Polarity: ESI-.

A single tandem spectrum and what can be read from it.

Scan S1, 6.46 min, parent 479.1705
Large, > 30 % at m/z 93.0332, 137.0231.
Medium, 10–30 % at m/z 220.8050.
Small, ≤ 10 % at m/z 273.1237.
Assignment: The ion is C27H27O8-. A better scan would help confirm this.
